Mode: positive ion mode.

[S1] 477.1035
145.0279 5 C9H5O2+
177.0547 18 C10H9O3+
286.0478 9
301.0708 100 C16H13O6+ (C6H8O6 lost)
302.0739 19
303.0767 2
Identity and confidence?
[M+H]+ of C22H20O12; probably Diosmetin 7-glucuronide, COc1ccc(-c2cc(=O)c3c(O)cc(OC4OC(C(=O)O)C(O)C(O)C4O)cc3o2)cc1O or a near isomer. Class: Flavonoids. (p = 0.70). RT = 4.2 min

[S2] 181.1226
91.0556 11
93.0701 24 C7H9+ (C4H8O2 lost)
95.0507 11
95.0841 18
105.0437 12
105.0693 22 C8H9+ (C3H8O2 lost)
107.0514 7
108.0549 9
113.9647 8
119.0858 7 C9H11+ (C2H6O2 lost)
121.0630 7
121.0988 8
123.0806 100 C8H11O+ (C3H6O lost)
124.0823 7
What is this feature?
Likely formula C11H16O2 ([M+H]+, ion C11H17O2+). (p = 0.75). RT = 4.0 min.
Candidates for C11H16O2 [M+H]+, with the chance of each: Dihydroactinidiolide, CC1(C)CCCC2(C)OC(=O)C=C12: 13%; none of these: 87%

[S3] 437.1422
147.0437 7 C9H7O2+
161.0576 6 C8H10NaO2+
163.0395 27 C9H7O3+
163.0726 7 C8H12NaO2+
167.0721 6
177.0523 12 C8H10NaO3+
181.0486 11 C9H9O4+
189.0898 6
205.0824 5
289.0510 9
435.1260 7
435.2188 5
437.1427 100 precursor
What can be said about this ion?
Best ion formula, uncertain: C19H26NaO10+. (p = 0.66). RT = 3.7 min

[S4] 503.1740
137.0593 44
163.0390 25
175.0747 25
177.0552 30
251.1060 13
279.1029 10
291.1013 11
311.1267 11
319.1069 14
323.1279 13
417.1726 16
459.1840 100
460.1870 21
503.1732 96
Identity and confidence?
Neutral losses: CO2 to 459.1840, C3H2O3 to 417.1726. No formula scored well. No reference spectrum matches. RT = 4.0 min

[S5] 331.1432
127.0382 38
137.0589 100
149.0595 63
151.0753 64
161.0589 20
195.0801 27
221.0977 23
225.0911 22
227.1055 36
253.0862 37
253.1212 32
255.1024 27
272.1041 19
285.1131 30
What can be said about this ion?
Low-mass fragments fit 151.0753 C9H11O2+. No formula scored well. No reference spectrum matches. RT = 4.0 min

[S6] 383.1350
97.0300 7
103.0394 8 C4H7O3+
127.0390 8 C6H7O3+
145.0499 6 C6H9O4+
149.0617 7
162.0677 7
163.0389 7 C9H7O3+
190.0640 25
191.0355 8
191.0699 6
193.0853 20 C11H13O3+ (C7H10O6 lost)
206.0566 7
221.0809 100 C12H13O4+ (C6H10O5 lost)
222.0845 18
Annotation?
Likely formula C18H22O9 ([M+H]+, ion C18H23O9+). A better scan would help confirm this. (p = 0.82). RT = 4.0 min.
Candidates for C18H22O9 [M+H]+, with the chance of each: Ethyl chlorogenate, CCOC(=O)C1(O)CC(O)C(O)C(OC(=O)C=Cc2ccc(O)c(O)c2)C1: 36%; Ethyl 4-O-caffeoylquinate, CCOC(=O)C1(O)CC(O)C(OC(=O)C=Cc2ccc(O)c(O)c2)C(O)C1: 5%; COC(=O)C1(O)CC(O)C(OC(=O)C=Cc2ccc(O)c(OC)c2)C(O)C1: 3%; none of these: 56%

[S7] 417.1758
81.0700 6 C6H9+
85.0279 5 C4H5O2+
87.0081 4 C3H3O3+
109.0289 7 C6H5O2+
123.1169 100 C9H15+
124.1203 11
127.0386 17 C6H7O3+
135.1157 5
145.0495 5 C6H9O4+
151.1116 5 C10H15O+
153.1275 5 C10H17O+
169.1233 9 C10H17O2+
177.0551 5 C10H9O3+
231.0493 5 C9H11O7+ (C10H18O3 lost)
Best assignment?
Likely formula C19H28O10 ([M+H]+, ion C19H29O10+). (p = 0.73). RT = 3.9 min

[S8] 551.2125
145.0280 4 C9H5O2+
147.0442 26 C9H7O2+
163.0390 100 C9H7O3+
164.0428 10
165.0523 3
177.0545 15 C10H9O3+
181.0489 4 C9H9O4+
191.0688 2
301.0711 2
307.0802 7
325.0916 5 C15H17O8+
395.0981 3
What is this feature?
Best ion formula, uncertain: C27H35O12+. (p = 0.67). RT = 4.2 min.
Candidates for C27H34O12 [M+H]+, with the chance of each: O=C(O)CC1CCC(=O)C1CC=CCCOC1OC(COC(=O)C=Cc2ccc(O)c(O)c2)C(O)C(O)C1O: 44%; none of these: 56%

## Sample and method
Source given for the study: food metagenome
Instrument: maXis
Preparation in this study: Global FoodOmics ethanol extraction; C18 reversed-phase UHPLC; Bruker maXis Impact QTOF, positive polarity data-dependent LC-MS/MS.
Extract: ethanol
Material: lavender
Setting: food
Method: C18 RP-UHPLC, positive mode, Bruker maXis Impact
Food type: Lavendar
Project: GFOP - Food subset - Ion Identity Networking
